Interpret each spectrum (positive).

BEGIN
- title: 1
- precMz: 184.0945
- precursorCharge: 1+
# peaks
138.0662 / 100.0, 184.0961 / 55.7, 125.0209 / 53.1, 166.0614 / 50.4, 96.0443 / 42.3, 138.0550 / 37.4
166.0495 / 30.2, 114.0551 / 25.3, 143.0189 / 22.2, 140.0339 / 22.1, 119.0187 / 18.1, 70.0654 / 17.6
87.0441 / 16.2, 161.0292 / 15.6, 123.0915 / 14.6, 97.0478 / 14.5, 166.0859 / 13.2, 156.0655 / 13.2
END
Ion formula probably C7H15NNaO3+. Retention time: 0.3 min.

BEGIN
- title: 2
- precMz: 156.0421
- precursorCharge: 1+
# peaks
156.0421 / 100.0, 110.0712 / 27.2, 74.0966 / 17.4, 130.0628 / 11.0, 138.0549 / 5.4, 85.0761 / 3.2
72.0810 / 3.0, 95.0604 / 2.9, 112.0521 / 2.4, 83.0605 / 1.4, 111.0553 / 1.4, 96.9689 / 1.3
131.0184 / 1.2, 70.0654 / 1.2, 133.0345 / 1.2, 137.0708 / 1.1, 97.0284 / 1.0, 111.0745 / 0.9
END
Likely inorganic or metal-containing ion. This scan alone may not settle the call. Retention time: 0.3 min.

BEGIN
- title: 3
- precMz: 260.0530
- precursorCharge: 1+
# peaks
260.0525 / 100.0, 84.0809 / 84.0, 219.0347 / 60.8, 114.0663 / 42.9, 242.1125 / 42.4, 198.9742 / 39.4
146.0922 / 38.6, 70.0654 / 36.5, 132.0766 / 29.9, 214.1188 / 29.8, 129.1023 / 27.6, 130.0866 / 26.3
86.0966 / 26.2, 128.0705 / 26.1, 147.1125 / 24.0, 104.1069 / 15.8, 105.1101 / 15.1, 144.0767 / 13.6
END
Ion formula probably C11H11NNaO5+. Another ion of the same compound would help confirm this. Retention time: 0.3 min.

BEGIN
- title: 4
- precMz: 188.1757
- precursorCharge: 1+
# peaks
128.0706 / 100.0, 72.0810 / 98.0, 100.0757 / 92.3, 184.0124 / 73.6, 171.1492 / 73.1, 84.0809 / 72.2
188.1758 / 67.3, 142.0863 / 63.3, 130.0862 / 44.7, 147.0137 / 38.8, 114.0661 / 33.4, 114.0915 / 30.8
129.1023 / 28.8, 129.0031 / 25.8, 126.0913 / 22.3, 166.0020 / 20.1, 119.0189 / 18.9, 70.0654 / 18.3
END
[M+H]+ of C9H21N3O, probably N1-Acetylspermidine, CC(=O)NCCCNCCCCN. Retention time: 0.3 min.

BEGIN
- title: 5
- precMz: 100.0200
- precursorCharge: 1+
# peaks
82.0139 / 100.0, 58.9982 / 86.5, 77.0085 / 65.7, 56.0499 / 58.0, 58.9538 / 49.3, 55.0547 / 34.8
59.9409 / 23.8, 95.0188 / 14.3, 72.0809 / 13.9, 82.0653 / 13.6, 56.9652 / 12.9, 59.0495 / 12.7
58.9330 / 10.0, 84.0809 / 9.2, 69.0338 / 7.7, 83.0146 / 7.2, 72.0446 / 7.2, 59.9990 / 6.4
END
Formula: undetermined. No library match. Retention time: 0.3 min.

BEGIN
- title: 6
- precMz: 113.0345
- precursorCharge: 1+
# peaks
113.0345 / 100.0 C4H5N2O2+ (precursor), 70.0290 / 34.5 C3H4NO+ (HNCO lost), 96.0079 / 21.7 C4H2NO2+ (NH3 lost), 72.9374 / 20.1, 70.0654 / 16.7, 95.0603 / 8.1
90.9477 / 8.1, 100.0243 / 4.8, 95.0239 / 4.1 C4H3N2O+ (H2O lost), 84.0809 / 2.2, 71.9521 / 2.0, 68.0498 / 2.0
107.0008 / 1.4, 108.9581 / 1.2, 56.9653 / 1.0, 86.0601 / 0.9, 86.0713 / 0.9, 82.0141 / 0.8
END
[M+H]+ of C4H4N2O2, probably Uracil, O=c1cc[nH]c(=O)[nH]1. Likely class: Diazines. Retention time: 0.3 min.
Candidates for C4H4N2O2 [M+H]+, with the chance of each: Uracil, O=c1cc[nH]c(=O)[nH]1: 0.79; none of these: 0.21

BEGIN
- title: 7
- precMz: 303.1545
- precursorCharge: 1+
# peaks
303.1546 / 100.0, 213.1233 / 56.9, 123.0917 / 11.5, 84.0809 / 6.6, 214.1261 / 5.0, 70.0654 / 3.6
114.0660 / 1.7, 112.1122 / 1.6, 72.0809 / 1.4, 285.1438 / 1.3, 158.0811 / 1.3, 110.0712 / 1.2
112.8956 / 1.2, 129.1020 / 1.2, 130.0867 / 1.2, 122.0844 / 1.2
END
Mass differences fit C6H12O6 to 123.0917. Tentative formulas, best first: C13H23N2O6+ (score 0.84, explains 69%). If right, neutral C13H22N2O6, [M+H]+. Assuming C13H23N2O6+: peaks explained: 213.1233 C10H17N2O3+, 123.0917 C7H11N2+, 84.0809 C5H10N+, 70.0654 C4H8N+. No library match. Retention time: 0.3 min.

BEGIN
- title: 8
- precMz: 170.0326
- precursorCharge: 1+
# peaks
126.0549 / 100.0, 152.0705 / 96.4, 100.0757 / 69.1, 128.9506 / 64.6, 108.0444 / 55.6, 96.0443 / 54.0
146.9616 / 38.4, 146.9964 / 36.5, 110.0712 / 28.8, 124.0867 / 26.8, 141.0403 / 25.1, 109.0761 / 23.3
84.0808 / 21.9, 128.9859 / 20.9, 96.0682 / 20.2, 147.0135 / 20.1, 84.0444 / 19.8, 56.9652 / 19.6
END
Likely inorganic or metal-containing ion. This scan alone may not settle the call. Retention time: 0.3 min.

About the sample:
Organism or sample type: Rattus
Mass spectrometer: Q Exactive
Preparation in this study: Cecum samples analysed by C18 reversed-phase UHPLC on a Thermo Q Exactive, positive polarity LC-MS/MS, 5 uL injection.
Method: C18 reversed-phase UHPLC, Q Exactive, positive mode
Material: cecum
Dataset: SEED - Rat Cecum
Keywords: SEED, CMI, rat, cecum
Repository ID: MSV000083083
